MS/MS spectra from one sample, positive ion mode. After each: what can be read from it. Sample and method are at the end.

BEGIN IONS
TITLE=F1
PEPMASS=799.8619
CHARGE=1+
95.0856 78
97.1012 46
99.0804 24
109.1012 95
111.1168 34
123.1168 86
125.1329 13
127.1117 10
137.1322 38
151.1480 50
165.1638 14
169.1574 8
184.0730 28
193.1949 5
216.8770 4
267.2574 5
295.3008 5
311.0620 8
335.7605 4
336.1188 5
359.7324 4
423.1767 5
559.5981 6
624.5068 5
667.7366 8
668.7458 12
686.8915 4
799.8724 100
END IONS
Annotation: Fragments with one fitting formula: 165.1638 C12H21+, 151.1480 C11H19+, 137.1322 C10H17+, 125.1329 C9H17+, 123.1168 C9H15+, 111.1168 C8H15+, 109.1012 C8H13+, 97.1012 C7H13+, 95.0856 C7H11+. Formula: undetermined. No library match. Eluted at 73.8 min.

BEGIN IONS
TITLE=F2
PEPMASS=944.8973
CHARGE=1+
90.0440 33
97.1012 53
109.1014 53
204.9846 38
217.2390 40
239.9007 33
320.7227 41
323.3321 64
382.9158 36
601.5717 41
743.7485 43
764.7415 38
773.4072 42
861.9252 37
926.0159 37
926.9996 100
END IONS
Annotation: Ion formula probably C61H118NO5+. Eluted at 73.9 min.

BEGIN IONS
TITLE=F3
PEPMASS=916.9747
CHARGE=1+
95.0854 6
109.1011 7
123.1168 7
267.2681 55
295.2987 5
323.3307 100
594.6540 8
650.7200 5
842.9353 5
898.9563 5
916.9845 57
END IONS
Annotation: Fragments with one fitting formula: 123.1168 C9H15+, 109.1011 C8H13+, 95.0854 C7H11+. Formula: undetermined. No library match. Eluted at 73.9 min.

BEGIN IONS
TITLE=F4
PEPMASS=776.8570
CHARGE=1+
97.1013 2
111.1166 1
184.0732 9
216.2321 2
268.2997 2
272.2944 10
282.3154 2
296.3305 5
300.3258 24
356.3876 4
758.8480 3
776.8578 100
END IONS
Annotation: Mass differences fit H2O to 758.8480. Fragments with one fitting formula: 97.1013 C7H13+. Formula: undetermined. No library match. Eluted at 73.9 min.

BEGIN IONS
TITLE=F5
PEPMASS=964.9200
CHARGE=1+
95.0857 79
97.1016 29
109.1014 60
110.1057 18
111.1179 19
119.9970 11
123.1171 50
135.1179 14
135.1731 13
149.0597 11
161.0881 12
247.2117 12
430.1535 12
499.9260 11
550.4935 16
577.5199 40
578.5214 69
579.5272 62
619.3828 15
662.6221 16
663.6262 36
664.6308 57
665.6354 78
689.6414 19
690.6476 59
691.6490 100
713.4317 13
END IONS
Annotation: Ion formula probably C61H120NO6+. The selected precursor is its M+2 isotope peak. (p = 0.51). Eluted at 73.9 min.

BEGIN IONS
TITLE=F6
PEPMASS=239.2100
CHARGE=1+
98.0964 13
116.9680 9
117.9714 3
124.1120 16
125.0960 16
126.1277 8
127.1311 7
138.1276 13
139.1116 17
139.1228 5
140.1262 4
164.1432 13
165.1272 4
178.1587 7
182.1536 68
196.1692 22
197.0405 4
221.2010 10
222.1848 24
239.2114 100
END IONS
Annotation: Ion C14H27N2O+, likely [M+H]+ of C14H26N2O; structure open. (p = 0.71). Eluted at 74.0 min.
Fragment ions: m/z 239.2114 C14H27N2O+ (precursor); m/z 222.1848 C14H24NO+ loss of NH3; m/z 221.2010 C14H25N2+ loss of H2O; m/z 196.1692 C12H22NO+ loss of C2H5N; m/z 182.1536 C11H20NO+ loss of C3H7N; m/z 178.1587 C12H20N+ loss of C2H7NO; m/z 165.1272 C11H17O+ loss of C3H10N2; m/z 164.1432 C11H18N+ loss of C3H9NO; m/z 139.1228 C8H15N2+; m/z 139.1116 C9H15O+; m/z 138.1276 C9H16N+; m/z 126.1277 C8H16N+; m/z 125.0960 C8H13O+; m/z 124.1120 C8H14N+; m/z 98.0964 C6H12N+

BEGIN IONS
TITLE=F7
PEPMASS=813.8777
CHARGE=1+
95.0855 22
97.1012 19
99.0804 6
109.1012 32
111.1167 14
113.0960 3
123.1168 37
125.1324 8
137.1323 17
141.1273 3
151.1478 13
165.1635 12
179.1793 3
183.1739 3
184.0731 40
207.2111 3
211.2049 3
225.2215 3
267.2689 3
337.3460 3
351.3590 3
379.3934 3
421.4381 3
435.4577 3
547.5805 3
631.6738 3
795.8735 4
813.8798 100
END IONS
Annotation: Fragments with one fitting formula: 165.1635 C12H21+, 151.1478 C11H19+, 137.1323 C10H17+, 125.1324 C9H17+, 123.1168 C9H15+, 111.1167 C8H15+, 109.1012 C8H13+, 97.1012 C7H13+, 95.0855 C7H11+. Formula: undetermined. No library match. Eluted at 74.0 min.

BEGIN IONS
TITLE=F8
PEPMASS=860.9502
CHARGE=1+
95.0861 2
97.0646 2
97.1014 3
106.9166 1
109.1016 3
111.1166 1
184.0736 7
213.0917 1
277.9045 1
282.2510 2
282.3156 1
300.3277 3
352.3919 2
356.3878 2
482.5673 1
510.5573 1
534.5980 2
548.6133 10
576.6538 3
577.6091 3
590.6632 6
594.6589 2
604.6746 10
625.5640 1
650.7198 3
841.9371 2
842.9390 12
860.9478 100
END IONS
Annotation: Mass differences fit H2O to 842.9390. Fragments with one fitting formula: 111.1166 C8H15+, 109.1016 C8H13+, 97.1014 C7H13+, 95.0861 C7H11+. Formula: undetermined. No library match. Eluted at 74.1 min.

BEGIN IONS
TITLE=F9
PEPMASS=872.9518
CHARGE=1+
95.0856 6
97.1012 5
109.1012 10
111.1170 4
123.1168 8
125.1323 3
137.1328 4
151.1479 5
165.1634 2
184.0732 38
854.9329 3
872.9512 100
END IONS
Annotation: Fragments with one fitting formula: 151.1479 C11H19+, 137.1328 C10H17+, 125.1323 C9H17+, 123.1168 C9H15+, 111.1170 C8H15+, 109.1012 C8H13+, 97.1012 C7H13+, 95.0856 C7H11+. Formula: undetermined. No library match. Eluted at 74.1 min.

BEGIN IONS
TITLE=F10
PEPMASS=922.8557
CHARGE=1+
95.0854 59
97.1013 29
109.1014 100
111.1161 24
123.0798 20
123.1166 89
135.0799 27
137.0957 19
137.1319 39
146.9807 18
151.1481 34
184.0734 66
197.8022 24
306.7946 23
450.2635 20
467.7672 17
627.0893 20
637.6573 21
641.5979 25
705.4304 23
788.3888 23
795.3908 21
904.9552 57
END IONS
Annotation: Fragments with one fitting formula: 151.1481 C11H19+, 137.1319 C10H17+, 123.1166 C9H15+, 111.1161 C8H15+, 109.1014 C8H13+, 97.1013 C7H13+, 95.0854 C7H11+. Formula: undetermined. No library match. Eluted at 74.1 min.

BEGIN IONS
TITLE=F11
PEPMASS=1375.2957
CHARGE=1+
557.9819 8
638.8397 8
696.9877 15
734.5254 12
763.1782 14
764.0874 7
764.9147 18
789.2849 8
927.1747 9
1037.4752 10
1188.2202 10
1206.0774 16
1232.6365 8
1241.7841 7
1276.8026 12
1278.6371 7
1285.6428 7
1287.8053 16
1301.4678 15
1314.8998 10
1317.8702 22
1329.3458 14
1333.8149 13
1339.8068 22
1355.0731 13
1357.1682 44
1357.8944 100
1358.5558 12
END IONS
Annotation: Ion formula probably C94H168NO4+. This ion alone may not settle the call. Eluted at 74.2 min.

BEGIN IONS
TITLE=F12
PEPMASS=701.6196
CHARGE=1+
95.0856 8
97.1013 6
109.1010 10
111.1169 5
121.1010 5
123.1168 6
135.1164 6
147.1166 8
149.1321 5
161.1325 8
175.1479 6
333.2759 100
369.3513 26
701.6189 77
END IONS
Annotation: Tentatively the lipid CE 20:1 (C47H82O2, [M+Na]+). (p = 0.58). Eluted at 74.2 min.
Fragment ions: m/z 701.6189 C47H82NaO2+ (precursor); m/z 333.2759 C20H38NaO2+; m/z 175.1479 C13H19+; m/z 161.1325 C12H17+; m/z 149.1321 C11H17+; m/z 147.1166 C11H15+; m/z 135.1164 C10H15+; m/z 123.1168 C9H15+; m/z 121.1010 C9H13+; m/z 111.1169 C8H15+; m/z 109.1010 C8H13+; m/z 97.1013 C7H13+; m/z 95.0856 C7H11+

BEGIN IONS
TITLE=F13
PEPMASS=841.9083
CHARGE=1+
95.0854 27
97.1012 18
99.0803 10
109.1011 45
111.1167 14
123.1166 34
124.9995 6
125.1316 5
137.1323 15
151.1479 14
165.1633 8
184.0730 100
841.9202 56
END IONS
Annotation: Fragments with one fitting formula: 165.1633 C12H21+, 151.1479 C11H19+, 137.1323 C10H17+, 123.1166 C9H15+, 111.1167 C8H15+, 109.1011 C8H13+, 97.1012 C7H13+, 95.0854 C7H11+. Formula: undetermined. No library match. Eluted at 74.5 min.

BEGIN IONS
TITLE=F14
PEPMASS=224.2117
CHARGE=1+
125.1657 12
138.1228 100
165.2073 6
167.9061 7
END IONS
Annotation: Ion formula C13H26N3+; adduct and structure open. A better scan would help confirm this. Some main peaks are unassigned, so the spectrum may be mixed. Eluted at 74.6 min.

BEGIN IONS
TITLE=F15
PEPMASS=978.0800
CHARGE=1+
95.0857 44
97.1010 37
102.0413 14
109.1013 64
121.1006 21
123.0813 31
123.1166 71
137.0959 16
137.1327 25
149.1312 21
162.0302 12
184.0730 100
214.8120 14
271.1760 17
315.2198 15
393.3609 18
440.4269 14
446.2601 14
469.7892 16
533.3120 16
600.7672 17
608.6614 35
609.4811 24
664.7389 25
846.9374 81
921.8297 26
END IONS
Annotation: Fragments with one fitting formula: 137.1327 C10H17+, 123.1166 C9H15+, 123.0813 C8H11O+, 121.1006 C9H13+, 109.1013 C8H13+, 97.1010 C7H13+, 95.0857 C7H11+. Formula: undetermined. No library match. Eluted at 74.6 min.

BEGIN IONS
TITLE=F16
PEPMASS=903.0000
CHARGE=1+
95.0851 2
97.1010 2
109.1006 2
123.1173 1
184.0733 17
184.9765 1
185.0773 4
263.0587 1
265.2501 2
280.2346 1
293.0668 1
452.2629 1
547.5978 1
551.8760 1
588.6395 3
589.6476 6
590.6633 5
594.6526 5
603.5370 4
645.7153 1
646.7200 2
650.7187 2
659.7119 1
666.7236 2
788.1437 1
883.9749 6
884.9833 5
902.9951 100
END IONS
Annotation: Fragments with one fitting formula: 123.1173 C9H15+, 109.1006 C8H13+, 97.1010 C7H13+, 95.0851 C7H11+. Formula: undetermined. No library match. Eluted at 74.7 min.

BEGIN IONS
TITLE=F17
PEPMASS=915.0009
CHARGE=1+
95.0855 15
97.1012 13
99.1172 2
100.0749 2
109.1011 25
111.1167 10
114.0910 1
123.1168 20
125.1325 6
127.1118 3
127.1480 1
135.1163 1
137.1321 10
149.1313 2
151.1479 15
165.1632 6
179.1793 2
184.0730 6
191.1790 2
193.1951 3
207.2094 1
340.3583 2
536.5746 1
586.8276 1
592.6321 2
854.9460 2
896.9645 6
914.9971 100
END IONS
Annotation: Fragments with one fitting formula: 165.1632 C12H21+, 151.1479 C11H19+, 137.1321 C10H17+, 135.1163 C10H15+, 125.1325 C9H17+, 123.1168 C9H15+, 111.1167 C8H15+, 109.1011 C8H13+, 99.1172 C7H15+, 97.1012 C7H13+, 95.0855 C7H11+. Formula: undetermined. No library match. Eluted at 74.7 min.

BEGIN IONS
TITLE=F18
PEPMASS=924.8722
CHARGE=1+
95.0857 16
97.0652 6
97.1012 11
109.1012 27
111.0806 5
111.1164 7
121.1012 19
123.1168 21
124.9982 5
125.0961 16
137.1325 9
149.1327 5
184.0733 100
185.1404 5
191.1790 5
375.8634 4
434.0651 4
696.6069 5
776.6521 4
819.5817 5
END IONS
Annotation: Fragments with one fitting formula: 149.1327 C11H17+, 137.1325 C10H17+, 123.1168 C9H15+, 121.1012 C9H13+, 111.1164 C8H15+, 111.0806 C7H11O+, 109.1012 C8H13+, 97.1012 C7H13+, 97.0652 C6H9O+, 95.0857 C7H11+. Formula: undetermined. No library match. Eluted at 74.8 min.

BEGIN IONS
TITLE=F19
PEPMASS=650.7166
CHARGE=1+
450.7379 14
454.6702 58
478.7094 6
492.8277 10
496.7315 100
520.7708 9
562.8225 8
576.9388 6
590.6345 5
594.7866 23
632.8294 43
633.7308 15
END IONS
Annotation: Likely inorganic or metal-containing ion. (p = 0.65). Eluted at 74.8 min.

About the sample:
Species: Homo sapiens
Instrument: LTQ Orbitrap Velos
Time: 12 h
Material: primary human airway epithelial cells
Method: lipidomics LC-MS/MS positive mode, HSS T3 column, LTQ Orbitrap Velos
Treatment: icMERS-CoV infection
Data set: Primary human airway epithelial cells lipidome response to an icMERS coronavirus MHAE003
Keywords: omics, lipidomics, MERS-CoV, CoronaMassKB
